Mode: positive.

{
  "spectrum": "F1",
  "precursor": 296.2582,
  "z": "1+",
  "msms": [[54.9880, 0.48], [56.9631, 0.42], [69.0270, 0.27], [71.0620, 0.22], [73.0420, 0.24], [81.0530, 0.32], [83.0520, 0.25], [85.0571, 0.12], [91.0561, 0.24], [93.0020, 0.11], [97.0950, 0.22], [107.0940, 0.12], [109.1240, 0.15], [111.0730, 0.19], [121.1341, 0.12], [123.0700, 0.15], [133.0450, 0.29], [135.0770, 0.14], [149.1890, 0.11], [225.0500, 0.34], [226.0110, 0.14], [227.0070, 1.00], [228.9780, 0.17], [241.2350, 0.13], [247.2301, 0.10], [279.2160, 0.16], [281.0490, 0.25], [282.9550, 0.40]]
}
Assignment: Ion formula probably C18H34NO2+. Much of the strong signal is not assigned to this ion. Retention 16.9 min.

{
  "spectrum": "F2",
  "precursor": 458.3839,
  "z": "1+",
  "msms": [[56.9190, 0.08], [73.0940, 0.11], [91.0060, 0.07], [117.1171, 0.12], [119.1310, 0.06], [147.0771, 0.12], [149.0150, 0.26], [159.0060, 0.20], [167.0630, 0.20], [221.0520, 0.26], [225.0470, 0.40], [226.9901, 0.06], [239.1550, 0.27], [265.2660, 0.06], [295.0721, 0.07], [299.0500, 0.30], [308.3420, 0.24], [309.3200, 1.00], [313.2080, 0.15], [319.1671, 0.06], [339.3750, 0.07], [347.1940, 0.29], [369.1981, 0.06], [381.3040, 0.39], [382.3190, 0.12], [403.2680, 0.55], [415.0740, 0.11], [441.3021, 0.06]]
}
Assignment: The ion is C26H52NO5+. A better scan would help confirm this. Much of the strong signal is not assigned to this ion. Retention 16.9 min.

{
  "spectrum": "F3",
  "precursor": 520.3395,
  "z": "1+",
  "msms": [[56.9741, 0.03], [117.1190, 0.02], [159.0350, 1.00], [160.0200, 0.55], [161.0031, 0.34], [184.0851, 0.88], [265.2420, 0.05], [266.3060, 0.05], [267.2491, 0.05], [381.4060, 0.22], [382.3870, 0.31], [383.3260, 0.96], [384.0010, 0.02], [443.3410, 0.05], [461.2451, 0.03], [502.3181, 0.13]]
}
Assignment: The ion is C26H51NO7P+. A better scan would help confirm this. Retention 16.9 min.

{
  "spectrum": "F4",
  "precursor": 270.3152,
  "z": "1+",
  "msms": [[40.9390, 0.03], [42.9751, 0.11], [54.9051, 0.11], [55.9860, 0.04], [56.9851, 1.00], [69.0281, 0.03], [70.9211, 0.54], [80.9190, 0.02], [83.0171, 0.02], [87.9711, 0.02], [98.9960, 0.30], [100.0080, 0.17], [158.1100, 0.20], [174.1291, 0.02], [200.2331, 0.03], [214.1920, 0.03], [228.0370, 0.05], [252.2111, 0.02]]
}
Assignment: Ion formula probably C18H40N+. Much of the strong signal is not assigned to this ion. Retention 16.9 min.

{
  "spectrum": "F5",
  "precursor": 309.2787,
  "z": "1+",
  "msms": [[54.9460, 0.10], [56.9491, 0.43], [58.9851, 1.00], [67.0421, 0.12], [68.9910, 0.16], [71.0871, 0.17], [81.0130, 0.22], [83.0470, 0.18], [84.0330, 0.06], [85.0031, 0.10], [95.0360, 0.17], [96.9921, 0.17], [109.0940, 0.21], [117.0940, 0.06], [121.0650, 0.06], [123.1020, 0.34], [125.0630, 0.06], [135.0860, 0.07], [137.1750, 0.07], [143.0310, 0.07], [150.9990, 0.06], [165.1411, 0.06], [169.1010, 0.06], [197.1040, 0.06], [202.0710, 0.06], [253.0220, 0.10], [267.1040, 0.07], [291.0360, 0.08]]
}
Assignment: Ion formula probably C20H37O2+. Another ion of the same compound would help confirm this. Retention 16.9 min.

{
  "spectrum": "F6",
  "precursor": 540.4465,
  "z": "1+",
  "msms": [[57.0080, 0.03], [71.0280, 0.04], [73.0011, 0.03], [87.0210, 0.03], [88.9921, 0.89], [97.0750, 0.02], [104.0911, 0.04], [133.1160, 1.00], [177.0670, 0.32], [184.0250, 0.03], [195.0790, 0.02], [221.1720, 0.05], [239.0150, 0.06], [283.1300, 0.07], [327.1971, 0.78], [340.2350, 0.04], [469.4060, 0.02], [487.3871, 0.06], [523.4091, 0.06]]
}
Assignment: The ion is C28H62NO8+. A better scan would help confirm this. Much of the strong signal is not assigned to this ion. Retention 16.9 min.

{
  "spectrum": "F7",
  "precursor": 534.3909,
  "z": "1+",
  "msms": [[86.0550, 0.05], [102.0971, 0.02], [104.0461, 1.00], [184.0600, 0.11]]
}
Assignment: The ion is C28H57NO6P+. A better scan would help confirm this. Retention 16.9 min.

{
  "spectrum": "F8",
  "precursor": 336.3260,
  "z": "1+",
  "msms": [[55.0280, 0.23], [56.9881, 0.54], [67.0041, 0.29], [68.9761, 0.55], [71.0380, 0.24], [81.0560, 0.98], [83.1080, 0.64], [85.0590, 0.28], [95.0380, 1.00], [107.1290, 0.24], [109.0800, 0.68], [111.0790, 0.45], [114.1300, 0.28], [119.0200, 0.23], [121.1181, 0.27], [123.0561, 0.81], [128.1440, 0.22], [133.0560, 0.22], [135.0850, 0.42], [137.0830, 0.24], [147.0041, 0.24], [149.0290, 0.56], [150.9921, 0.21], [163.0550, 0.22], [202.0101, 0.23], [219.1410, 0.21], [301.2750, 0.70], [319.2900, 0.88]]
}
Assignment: Unknown. Retention 16.9 min.

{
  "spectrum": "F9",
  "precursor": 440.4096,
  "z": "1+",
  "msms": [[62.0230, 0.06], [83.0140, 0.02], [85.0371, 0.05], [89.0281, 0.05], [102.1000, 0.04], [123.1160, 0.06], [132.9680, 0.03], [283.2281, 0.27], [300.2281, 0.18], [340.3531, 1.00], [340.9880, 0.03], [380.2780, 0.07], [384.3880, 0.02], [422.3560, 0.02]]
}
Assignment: The ion is C27H54NO3+. A better scan would help confirm this. Retention 16.9 min.

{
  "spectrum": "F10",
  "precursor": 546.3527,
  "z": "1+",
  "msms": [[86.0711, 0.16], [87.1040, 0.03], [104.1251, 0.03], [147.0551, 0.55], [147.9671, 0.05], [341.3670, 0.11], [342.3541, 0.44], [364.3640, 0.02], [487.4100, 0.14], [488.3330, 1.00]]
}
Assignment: The ion is C26H54NNaO7P+. A better scan would help confirm this. Retention 16.9 min.

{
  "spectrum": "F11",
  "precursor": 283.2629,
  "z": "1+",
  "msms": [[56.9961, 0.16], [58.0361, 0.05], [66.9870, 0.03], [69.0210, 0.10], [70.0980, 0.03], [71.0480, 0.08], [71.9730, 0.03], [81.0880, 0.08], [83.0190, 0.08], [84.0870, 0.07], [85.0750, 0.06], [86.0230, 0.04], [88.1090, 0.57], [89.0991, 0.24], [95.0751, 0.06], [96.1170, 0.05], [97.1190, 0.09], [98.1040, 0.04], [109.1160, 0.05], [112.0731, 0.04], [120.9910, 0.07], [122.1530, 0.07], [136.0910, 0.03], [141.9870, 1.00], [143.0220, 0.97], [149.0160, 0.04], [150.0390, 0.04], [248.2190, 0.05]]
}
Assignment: The ion is C18H35O2+. A better scan would help confirm this. Much of the strong signal is not assigned to this ion. Retention 16.9 min.

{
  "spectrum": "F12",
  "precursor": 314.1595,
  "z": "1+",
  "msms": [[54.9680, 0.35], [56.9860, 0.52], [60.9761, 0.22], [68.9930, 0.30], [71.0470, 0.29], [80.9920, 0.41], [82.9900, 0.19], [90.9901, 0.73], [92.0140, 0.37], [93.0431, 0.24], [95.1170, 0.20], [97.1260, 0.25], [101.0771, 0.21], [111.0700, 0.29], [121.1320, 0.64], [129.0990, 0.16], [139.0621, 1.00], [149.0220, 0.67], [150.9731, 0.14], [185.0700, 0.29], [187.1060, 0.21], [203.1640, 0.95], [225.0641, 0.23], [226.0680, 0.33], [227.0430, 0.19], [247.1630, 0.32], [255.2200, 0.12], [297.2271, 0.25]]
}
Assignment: Ion formula probably C15H24NO6+. Much of the strong signal is not assigned to this ion. Retention 16.9 min.

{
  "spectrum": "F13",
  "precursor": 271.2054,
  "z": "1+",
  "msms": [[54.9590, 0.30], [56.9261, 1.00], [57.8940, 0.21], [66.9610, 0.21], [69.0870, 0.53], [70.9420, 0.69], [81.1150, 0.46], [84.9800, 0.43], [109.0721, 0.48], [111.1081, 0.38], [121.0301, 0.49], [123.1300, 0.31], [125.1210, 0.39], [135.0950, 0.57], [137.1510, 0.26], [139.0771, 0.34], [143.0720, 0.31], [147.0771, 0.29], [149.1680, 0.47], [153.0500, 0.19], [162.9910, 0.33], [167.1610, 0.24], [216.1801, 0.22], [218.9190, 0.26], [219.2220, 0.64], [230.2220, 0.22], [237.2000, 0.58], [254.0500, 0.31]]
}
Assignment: Not annotated. Retention 16.9 min.

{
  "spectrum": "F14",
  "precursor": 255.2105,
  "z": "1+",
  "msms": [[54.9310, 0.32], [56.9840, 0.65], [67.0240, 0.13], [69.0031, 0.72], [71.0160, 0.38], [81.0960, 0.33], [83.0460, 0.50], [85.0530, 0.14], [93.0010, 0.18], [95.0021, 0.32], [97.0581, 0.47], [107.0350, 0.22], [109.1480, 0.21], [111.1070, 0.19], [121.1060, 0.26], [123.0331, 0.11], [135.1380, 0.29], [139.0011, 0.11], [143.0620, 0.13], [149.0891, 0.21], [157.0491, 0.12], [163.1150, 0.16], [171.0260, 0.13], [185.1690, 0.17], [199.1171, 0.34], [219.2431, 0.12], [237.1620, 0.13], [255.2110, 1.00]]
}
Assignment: Unassigned. Retention 16.9 min.

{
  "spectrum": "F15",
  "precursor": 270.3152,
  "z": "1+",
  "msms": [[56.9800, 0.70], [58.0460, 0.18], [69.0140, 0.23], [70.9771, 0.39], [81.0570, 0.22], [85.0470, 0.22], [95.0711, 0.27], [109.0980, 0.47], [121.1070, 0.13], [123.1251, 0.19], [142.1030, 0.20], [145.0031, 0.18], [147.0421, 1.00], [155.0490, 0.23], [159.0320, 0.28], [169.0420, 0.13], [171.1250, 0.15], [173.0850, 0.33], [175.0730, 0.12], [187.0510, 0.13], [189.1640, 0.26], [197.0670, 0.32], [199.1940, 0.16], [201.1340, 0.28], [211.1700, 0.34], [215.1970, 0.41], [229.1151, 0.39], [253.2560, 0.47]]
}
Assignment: Ion formula probably C18H40N+. Much of the strong signal is not assigned to this ion. Retention 16.9 min.

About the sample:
Species: Homo sapiens
MS platform: Orbitrap Eclipse
This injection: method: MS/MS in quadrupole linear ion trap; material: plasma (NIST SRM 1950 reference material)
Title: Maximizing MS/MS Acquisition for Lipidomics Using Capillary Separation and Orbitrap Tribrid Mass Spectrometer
